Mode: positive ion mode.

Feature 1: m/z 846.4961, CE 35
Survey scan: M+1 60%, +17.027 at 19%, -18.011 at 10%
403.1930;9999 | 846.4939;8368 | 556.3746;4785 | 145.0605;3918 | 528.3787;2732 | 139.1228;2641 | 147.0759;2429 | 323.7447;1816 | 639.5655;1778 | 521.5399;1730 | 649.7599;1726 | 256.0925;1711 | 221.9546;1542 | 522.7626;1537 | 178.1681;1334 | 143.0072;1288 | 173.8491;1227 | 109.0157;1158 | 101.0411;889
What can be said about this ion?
Small ions: 147.0759 C5H11N2O3+, 145.0605 C5H9N2O3+, 139.1228 C8H15N2+. Formula: undetermined. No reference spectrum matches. Retention time: 136 s.

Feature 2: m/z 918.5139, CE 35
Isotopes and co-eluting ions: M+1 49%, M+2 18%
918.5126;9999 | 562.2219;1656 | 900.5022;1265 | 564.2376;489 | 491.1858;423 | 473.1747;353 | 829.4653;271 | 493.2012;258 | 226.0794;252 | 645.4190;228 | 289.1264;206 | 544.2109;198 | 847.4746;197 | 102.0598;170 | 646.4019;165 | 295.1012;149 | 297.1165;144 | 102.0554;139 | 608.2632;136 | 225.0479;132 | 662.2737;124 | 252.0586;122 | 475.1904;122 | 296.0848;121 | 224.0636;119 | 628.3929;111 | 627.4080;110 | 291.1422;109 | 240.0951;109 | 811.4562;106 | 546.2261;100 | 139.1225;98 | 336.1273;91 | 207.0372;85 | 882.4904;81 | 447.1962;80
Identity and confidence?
[M+Na]+ of C43H73N7O13; a weak lead is Verucopeptin, CCC(C)CC(C)CC(C)C=C(C)C1OC(O)(C(C)(O)C(=O)NC2C(=O)N3NCCCC3C(=O)N(O)CC(=O)N(C)CC(=O)NCC(=O)N(C)CC(=O)OC2C(C)C)CCC1OC or something close to it. Retention time: 137 s.
Annotated peaks: 918.5126 C43H73N7NaO13+ precursor | 900.5022 C43H71N7NaO12+ loss of H2O | 847.4746 C40H68N6NaO12+ loss of C3H5NO | 252.0586 C8H11N3NaO5+ | 226.0794 C7H13N3NaO4+ | 224.0636 C7H11N3NaO4+ | 207.0372 C7H8N2NaO4+ | 139.1225 C8H15N2+ | 102.0554 C4H8NO2+
Possible structures for C43H73N7O13 [M+Na]+ (probability): Verucopeptin, CCC(C)CC(C)CC(C)C=C(C)C1OC(O)(C(C)(O)C(=O)NC2C(=O)N3NCCCC3C(=O)N(O)CC(=O)N(C)CC(=O)NCC(=O)N(C)CC(=O)OC2C(C)C)CCC1OC (0.41) | CCC(C)CC(C)CC(C)C=C(C)C(O)C(CCC(=O)C(C)(O)C(=O)N1C(=O)CN(C)C(=O)CNC(=O)CN(C)C(=O)CN(O)C(=O)C2CCCNN2C(=O)C1C(O)C(C)C)OC (0.08) | other (0.51)

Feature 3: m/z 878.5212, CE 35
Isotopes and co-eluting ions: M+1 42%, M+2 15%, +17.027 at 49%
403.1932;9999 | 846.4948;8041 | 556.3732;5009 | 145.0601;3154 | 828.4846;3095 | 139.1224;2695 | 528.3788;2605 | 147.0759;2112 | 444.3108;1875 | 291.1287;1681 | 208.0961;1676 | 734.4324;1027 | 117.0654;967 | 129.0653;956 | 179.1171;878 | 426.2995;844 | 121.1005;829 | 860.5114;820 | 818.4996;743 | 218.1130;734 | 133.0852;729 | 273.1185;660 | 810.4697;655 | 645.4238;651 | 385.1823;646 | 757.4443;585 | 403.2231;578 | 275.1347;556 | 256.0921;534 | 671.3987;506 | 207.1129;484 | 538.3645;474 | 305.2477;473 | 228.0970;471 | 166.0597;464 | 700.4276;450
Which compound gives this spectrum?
Mass differences fit CH4O to 846.4948. Small ions: 147.0759 C5H11N2O3+, 145.0601 C5H9N2O3+, 139.1224 C8H15N2+, 129.0653 C5H9N2O2+, 121.1005 C9H13+, 117.0654 C4H9N2O2+. Formula: undetermined. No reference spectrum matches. Retention time: 137 s.

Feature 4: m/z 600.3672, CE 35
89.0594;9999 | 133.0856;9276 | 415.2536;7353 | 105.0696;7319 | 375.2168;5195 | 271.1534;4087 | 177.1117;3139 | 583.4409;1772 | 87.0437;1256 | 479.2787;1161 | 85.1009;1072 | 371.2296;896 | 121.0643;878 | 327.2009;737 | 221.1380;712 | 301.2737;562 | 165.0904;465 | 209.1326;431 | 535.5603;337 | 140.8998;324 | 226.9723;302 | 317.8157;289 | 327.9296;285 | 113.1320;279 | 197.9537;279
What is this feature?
Small ions: 121.0643 C8H9O+, 105.0696 C8H9+, 89.0594 C4H9O2+, 87.0437 C4H7O2+, 85.1009 C6H13+. Commonly read as 89.0594 (polyethylene glycol unit), though other structures fit. Formula: undetermined. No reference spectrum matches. The spectrum may be mixed. Retention time: 137 s.

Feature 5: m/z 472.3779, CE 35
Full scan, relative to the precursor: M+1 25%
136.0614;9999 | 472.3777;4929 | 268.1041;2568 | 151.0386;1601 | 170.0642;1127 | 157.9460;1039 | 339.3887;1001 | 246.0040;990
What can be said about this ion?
Tentative composition C30H50NO3+. A better scan would help confirm this. Much of the strong signal is not assigned to this ion. Retention time: 137 s.

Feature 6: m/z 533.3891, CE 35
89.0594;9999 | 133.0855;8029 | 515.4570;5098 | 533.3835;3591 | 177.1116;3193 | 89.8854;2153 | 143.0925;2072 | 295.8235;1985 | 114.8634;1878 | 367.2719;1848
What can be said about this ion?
Small ions: 143.0925 C5H11N4O+, 89.0594 C4H9O2+. Commonly read as 89.0594 (polyethylene glycol unit), though other structures fit. Formula: undetermined. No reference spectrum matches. Retention time: 137 s.

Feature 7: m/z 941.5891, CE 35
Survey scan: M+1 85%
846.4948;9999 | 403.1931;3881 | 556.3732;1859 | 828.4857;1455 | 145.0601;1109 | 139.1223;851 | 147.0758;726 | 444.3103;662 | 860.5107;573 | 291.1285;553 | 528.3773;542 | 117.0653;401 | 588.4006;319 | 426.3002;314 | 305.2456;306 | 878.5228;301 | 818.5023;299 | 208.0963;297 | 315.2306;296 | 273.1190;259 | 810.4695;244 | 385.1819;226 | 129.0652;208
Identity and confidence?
Small ions: 147.0758 C5H11N2O3+, 145.0601 C5H9N2O3+, 139.1223 C8H15N2+. Formula: undetermined. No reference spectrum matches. Retention time: 137 s.

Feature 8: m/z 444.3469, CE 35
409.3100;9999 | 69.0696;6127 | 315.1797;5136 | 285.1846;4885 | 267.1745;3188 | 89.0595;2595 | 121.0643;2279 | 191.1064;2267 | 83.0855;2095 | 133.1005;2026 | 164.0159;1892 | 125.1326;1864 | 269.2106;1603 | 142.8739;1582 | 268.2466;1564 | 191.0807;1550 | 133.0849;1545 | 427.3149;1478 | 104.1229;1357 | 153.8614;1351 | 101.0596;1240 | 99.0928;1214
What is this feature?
Tentative composition C28H46NO3+. Retention time: 137 s.
Annotated peaks: 409.3100 C28H41O2+ loss of H2O + NH3 | 285.1846 C19H25O2+ | 269.2106 C16H29O3+ | 191.1064 C12H15O2+ | 125.1326 C9H17+ | 121.0643 C8H9O+ | 101.0596 C5H9O2+ | 83.0855 C6H11+ | 69.0696 C5H9+

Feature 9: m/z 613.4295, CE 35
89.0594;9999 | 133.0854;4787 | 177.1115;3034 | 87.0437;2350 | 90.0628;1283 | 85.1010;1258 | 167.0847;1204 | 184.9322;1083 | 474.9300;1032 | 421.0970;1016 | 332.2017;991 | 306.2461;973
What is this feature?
Tentative composition C34H61O9+. A better scan would help confirm this. The spectrum may be mixed. Retention time: 139 s.
Annotated peaks: 167.0847 C13H11+ | 87.0437 C4H7O2+ | 85.1010 C6H13+

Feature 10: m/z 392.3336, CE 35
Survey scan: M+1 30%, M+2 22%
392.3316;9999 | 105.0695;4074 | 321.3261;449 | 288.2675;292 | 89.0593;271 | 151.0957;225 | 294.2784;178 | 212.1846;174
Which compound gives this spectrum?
Small ions: 105.0695 C8H9+, 89.0593 C4H9O2+. Candidate ion formulas, none certain: C25H46NS+, score 0.14. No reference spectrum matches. Retention time: 139 s.

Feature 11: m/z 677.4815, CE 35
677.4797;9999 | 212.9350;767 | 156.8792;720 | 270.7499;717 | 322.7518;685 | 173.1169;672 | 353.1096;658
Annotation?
Tentative composition C34H70NaO11+. Another ion of the same compound would help confirm this. Retention time: 139 s.

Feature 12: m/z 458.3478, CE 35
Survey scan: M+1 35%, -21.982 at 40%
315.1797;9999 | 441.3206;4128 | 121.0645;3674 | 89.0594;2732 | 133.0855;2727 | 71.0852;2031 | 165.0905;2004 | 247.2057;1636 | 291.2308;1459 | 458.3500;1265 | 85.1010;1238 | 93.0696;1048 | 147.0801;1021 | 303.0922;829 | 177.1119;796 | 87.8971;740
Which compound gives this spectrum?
[M+NH4]+ of C25H44O6; a weak lead is CCCCCCCCCc1ccc(OCCOCCOCCOCCOCCO)cc1 or something close to it. Class: Benzene and substituted derivatives. Retention time: 140 s.
Annotated peaks: 458.3500 C25H48NO6+ precursor | 441.3206 C25H45O6+ loss of NH3 | 315.1797 C16H27O6+ | 247.2057 C17H27O+ | 165.0905 C10H13O2+ | 147.0801 C10H11O+ | 121.0645 C8H9O+ | 93.0696 C7H9+ | 85.1010 C6H13+ | 71.0852 C5H11+
Possible structures for C25H44O6 [M+NH4]+ (probability): CCCCCCC(C)(C)c1ccc(OCCOCCOCCOCCOCCO)cc1 (0.28) | CCCCCCCCCc1ccc(OCCOCCOCCOCCOCCO)cc1 (0.14) | other (0.58)

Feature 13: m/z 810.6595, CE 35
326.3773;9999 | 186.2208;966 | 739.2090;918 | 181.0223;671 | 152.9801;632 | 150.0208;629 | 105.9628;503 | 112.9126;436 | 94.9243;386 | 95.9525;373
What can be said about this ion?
Tentative composition C51H88NO6+. Retention time: 140 s.
Annotated peaks: 326.3773 C22H48N+ | 186.2208 C12H28N+

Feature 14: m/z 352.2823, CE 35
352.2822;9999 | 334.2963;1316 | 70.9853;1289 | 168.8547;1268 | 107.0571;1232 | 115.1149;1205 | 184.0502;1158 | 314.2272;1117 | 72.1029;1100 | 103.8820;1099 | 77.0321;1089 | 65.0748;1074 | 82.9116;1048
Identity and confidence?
Tentative composition C21H38NO3+. A better scan would help confirm this. Retention time: 141 s.

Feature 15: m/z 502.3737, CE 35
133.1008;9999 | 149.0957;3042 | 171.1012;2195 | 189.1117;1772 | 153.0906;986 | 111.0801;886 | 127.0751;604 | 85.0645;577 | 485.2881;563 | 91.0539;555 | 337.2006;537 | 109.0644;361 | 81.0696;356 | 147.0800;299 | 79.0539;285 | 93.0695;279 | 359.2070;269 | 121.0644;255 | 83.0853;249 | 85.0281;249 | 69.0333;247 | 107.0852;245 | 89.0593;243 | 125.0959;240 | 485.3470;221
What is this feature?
Tentative composition C27H52NO7+. The spectrum may be mixed. Retention time: 141 s.
Annotated peaks: 189.1117 C9H17O4+ | 171.1012 C9H15O3+ | 153.0906 C9H13O2+ | 149.0957 C10H13O+ | 127.0751 C7H11O2+ | 111.0801 C7H11O+ | 91.0539 C7H7+ | 85.0645 C5H9O+
Possible structures for C27H48O7 [M+NH4]+ (probability): CCCCCCCCCc1ccc(OCCOCCOCCOCCOCCOCCO)cc1 (0.41) | other (0.59)

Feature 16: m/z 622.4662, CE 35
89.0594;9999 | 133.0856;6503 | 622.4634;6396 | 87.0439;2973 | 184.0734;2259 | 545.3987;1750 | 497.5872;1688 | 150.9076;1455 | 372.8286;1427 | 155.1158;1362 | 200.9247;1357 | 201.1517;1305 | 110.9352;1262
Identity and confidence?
Tentative composition C36H64NO7+. Retention time: 142 s.
Annotated peaks: 622.4634 C36H64NO7+ precursor | 184.0734 C9H12O4+• | 87.0439 C4H7O2+

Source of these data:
Species: Homo sapiens
Acquired on: Obitrap ID-X Tribrid
Sample: decomposition stage: Skeletonised; material: tibial bone; method: reversed-phase C18, positive ESI, lipidomics; clinical group: deceased body donor; time: 219 days post-mortem
Title: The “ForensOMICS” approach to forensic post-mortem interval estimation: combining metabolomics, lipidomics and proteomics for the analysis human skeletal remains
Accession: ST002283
